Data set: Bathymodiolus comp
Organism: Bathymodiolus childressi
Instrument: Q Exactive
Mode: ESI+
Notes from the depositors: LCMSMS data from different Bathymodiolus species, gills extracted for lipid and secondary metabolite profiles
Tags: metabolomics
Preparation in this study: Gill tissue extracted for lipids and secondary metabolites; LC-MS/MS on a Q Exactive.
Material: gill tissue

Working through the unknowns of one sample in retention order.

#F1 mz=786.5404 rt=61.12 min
55.0550 <26> = C4H7+
57.0705 <17> = C4H9+
67.0549 <28> = C5H7+
69.0705 <47> = C5H9+
71.0734 <9>
71.0863 <7> = C5H11+
79.0547 <7> = C6H7+
81.0703 <46> = C6H9+
83.0859 <44> = C6H11+
85.1017 <8> = C6H13+
86.0969 <98> = C5H12N+
93.0705 <7> = C7H9+
95.0860 <47> = C7H11+
97.1017 <45> = C7H13+
104.1072 <23> = C5H14NO+
107.0857 <8> = C8H11+
109.1014 <27> = C8H13+
111.1172 <17> = C8H15+
121.1013 <16> = C9H13+
123.1168 <9> = C9H15+
135.1168 <8> = C10H15+
146.9815 <100> = C2H5NaO4P+
149.1324 <6> = C11H17+
181.0257 <6>
184.0732 <85>
237.2217 <9> = C16H29O+
462.3316 <9>
476.3113 <7> = C22H48NNaO6P+
498.3009 <8> = C26H45NO6P+
502.3273 <8> = C24H50NNaO6P+
547.4698 <19> = C33H64NaO4+
548.4731 <6>
581.4936 <18>
603.4761 <62>
604.4803 <7>
727.4648 <23>
-> Tentative composition C44H78NNaO7P+.

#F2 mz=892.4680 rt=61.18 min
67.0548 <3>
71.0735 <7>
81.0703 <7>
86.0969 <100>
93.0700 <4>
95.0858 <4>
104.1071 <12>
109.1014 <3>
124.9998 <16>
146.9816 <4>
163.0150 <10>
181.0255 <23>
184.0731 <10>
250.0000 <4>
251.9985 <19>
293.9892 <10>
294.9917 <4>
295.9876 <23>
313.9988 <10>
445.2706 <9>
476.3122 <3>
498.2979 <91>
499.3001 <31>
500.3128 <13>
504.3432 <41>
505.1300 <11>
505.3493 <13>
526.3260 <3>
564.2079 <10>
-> By mass alone: 104.1071 C5H14NO+, 86.0969 C5H12N+, 81.0703 C6H9+.

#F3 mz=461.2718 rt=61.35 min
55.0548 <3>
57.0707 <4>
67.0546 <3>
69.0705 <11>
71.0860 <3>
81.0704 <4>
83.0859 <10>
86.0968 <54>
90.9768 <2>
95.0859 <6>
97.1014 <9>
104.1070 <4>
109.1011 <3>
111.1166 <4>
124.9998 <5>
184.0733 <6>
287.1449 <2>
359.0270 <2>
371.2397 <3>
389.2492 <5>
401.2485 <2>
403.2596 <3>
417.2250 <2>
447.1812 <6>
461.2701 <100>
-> By mass alone: 109.1011 C8H13+, 104.1070 C5H14NO+, 97.1014 C7H13+, 95.0859 C7H11+, 86.0968 C5H12N+, 83.0859 C6H11+, 81.0704 C6H9+, 71.0860 C5H11+, 69.0705 C5H9+, 67.0546 C5H7+, 55.0548 C4H7+.

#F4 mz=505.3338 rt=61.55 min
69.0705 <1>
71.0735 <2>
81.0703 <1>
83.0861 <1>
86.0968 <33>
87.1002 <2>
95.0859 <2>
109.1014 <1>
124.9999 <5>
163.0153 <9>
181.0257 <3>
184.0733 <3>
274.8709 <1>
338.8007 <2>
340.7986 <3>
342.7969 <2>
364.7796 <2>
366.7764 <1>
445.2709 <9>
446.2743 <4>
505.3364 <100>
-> By mass alone: 95.0859 C7H11+, 86.0968 C5H12N+.

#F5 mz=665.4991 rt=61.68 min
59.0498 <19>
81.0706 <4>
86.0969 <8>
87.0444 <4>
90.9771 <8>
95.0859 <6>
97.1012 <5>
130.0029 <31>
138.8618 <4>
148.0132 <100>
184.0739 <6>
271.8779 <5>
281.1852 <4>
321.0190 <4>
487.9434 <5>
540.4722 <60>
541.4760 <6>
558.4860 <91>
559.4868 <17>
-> Composition C36H71N2NaO5P+; not identified further. Another ion of the same compound would help confirm this.

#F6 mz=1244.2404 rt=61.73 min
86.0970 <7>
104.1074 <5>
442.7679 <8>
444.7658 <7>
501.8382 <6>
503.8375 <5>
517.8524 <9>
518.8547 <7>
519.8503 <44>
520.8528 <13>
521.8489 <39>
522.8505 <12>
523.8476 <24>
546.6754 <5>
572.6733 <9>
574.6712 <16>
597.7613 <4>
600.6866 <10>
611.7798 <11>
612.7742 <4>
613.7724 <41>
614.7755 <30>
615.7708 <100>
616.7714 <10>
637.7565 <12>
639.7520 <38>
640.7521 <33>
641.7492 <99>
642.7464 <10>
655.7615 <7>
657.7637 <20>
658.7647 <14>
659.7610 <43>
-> By mass alone: 104.1074 C5H14NO+, 86.0970 C5H12N+.

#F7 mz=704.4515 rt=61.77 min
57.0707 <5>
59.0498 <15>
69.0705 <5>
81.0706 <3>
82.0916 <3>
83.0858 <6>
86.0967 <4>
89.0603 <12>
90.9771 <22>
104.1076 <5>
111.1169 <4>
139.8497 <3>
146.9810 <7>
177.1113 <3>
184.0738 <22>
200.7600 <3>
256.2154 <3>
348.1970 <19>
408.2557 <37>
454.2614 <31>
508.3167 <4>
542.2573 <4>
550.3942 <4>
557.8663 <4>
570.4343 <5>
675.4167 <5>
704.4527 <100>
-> By mass alone: 111.1169 C8H15+, 104.1076 C5H14NO+, 89.0603 C4H9O2+, 86.0967 C5H12N+, 83.0858 C6H11+, 81.0706 C6H9+, 69.0705 C5H9+, 59.0498 C3H7O+. Often a marker: 89.0603 (polyethylene glycol unit); isomers are possible.

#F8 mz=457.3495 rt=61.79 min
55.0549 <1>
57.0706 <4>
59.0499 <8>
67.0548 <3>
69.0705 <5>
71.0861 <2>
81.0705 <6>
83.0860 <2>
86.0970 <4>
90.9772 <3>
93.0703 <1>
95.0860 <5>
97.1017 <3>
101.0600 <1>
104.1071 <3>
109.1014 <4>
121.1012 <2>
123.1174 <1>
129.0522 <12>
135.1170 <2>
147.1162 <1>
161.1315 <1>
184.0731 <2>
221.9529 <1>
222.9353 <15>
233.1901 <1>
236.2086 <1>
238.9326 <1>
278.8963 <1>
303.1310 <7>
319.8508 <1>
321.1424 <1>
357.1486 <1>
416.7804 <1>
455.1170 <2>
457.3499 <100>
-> By mass alone: 135.1170 C10H15+, 123.1174 C9H15+, 121.1012 C9H13+, 109.1014 C8H13+, 104.1071 C5H14NO+, 101.0600 C5H9O2+, 97.1017 C7H13+, 95.0860 C7H11+, 93.0703 C7H9+, 86.0970 C5H12N+, 83.0860 C6H11+, 81.0705 C6H9+, 71.0861 C5H11+, 69.0705 C5H9+, 67.0548 C5H7+, 57.0706 C4H9+, 55.0549 C4H7+. Often a marker: 104.1071 (choline); isomers are possible.

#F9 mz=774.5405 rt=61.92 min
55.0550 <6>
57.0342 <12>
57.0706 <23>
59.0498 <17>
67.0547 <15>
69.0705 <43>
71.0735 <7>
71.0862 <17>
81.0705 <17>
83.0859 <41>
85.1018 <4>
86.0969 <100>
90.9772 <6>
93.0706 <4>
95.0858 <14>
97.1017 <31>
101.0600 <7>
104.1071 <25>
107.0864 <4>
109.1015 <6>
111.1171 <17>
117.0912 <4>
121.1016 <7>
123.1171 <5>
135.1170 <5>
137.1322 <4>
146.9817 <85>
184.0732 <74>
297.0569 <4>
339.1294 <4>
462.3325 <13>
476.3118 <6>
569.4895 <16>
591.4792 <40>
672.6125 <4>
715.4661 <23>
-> By mass alone: 135.1170 C10H15+, 121.1016 C9H13+, 111.1171 C8H15+, 109.1015 C8H13+, 104.1071 C5H14NO+, 101.0600 C5H9O2+, 97.1017 C7H13+, 95.0858 C7H11+, 86.0969 C5H12N+, 83.0859 C6H11+, 81.0705 C6H9+, 71.0862 C5H11+, 69.0705 C5H9+, 67.0547 C5H7+, 59.0498 C3H7O+, 57.0342 C3H5O+. Often a marker: 104.1071 (choline); isomers are possible.

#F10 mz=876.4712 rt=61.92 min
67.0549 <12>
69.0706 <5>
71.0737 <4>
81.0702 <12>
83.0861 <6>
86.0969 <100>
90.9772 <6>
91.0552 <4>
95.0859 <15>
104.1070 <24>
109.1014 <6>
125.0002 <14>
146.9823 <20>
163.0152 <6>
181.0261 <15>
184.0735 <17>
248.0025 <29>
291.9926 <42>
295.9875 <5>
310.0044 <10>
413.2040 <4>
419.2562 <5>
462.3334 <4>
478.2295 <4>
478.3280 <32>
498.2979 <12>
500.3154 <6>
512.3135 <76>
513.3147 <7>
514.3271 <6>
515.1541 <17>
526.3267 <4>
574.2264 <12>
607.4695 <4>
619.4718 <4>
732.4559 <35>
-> By mass alone: 109.1014 C8H13+, 104.1070 C5H14NO+, 95.0859 C7H11+, 86.0969 C5H12N+, 83.0861 C6H11+, 81.0702 C6H9+, 67.0549 C5H7+. Often a marker: 104.1070 (choline); isomers are possible.

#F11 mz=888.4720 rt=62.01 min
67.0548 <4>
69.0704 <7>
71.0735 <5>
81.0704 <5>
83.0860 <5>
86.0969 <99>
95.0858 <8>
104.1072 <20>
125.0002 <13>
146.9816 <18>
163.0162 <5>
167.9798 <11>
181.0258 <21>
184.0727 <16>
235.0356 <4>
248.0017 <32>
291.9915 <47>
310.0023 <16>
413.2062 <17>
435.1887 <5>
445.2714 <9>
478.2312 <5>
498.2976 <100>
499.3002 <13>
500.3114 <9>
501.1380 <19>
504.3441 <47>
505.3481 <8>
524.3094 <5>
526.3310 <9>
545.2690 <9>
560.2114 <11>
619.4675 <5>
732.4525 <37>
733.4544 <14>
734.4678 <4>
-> By mass alone: 104.1072 C5H14NO+, 95.0858 C7H11+, 86.0969 C5H12N+, 83.0860 C6H11+, 69.0704 C5H9+. Often a marker: 104.1072 (choline); isomers are possible.

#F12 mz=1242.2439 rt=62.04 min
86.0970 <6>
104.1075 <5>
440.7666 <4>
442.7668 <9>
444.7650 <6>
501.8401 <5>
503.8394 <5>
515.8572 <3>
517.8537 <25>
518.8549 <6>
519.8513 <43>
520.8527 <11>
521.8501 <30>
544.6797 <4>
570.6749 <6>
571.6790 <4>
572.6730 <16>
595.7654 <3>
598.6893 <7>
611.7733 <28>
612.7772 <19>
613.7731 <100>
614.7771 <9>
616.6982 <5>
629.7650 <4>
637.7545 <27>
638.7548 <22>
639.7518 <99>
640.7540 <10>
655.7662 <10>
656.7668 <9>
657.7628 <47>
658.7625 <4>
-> By mass alone: 104.1075 C5H14NO+, 86.0970 C5H12N+.

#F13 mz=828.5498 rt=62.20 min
67.0548 <4> = C5H7+
69.0706 <6> = C5H9+
71.0735 <4>
81.0703 <7> = C6H9+
83.0861 <7> = C6H11+
86.0970 <46> = C5H12N+
95.0861 <7> = C7H11+
97.1016 <6> = C7H13+
104.1073 <9> = C5H14NO+
109.1015 <3>
146.9817 <100> = C2H5NaO4P+
184.0735 <6>
235.9800 <6>
251.9982 <7>
293.9901 <5>
295.9880 <13>
313.9987 <4>
454.1817 <3>
462.3343 <11>
463.3376 <5>
472.1944 <4>
489.2377 <5>
623.5015 <12>
624.5076 <4>
645.4854 <55>
646.4884 <11>
-> Probably PC 38:6, C46H80NO8P, as [M+Na]+.

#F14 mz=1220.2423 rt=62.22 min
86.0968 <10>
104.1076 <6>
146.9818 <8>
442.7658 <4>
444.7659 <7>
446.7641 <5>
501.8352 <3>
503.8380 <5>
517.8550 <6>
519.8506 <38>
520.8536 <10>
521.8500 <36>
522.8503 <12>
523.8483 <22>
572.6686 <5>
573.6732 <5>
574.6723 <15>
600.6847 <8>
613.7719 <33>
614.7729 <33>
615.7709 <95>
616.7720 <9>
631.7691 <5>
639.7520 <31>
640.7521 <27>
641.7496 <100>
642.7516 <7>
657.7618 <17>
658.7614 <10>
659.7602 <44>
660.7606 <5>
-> By mass alone: 104.1076 C5H14NO+, 86.0968 C5H12N+.

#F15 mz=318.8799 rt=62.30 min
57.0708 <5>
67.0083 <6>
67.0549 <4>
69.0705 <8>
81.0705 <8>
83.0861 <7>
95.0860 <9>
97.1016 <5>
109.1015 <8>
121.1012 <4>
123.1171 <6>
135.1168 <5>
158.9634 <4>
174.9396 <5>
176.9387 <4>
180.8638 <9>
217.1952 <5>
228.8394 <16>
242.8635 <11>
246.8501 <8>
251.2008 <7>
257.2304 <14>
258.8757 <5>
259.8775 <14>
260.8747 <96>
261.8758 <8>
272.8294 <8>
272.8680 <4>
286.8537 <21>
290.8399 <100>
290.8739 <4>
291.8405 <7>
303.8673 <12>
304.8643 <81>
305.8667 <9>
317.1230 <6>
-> Reads as inorganic or metal-containing ion.

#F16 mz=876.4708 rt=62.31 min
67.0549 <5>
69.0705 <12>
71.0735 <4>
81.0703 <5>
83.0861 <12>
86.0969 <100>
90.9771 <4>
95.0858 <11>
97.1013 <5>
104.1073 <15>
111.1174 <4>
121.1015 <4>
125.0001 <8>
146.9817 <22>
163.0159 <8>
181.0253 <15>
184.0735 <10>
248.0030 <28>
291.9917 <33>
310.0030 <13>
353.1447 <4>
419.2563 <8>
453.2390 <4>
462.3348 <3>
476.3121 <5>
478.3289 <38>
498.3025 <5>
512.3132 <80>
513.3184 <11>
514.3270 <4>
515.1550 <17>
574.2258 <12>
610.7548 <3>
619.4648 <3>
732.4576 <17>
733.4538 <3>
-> By mass alone: 104.1073 C5H14NO+, 97.1013 C7H13+, 95.0858 C7H11+, 86.0969 C5H12N+, 83.0861 C6H11+, 81.0703 C6H9+, 69.0705 C5H9+. Often a marker: 104.1073 (choline); isomers are possible.
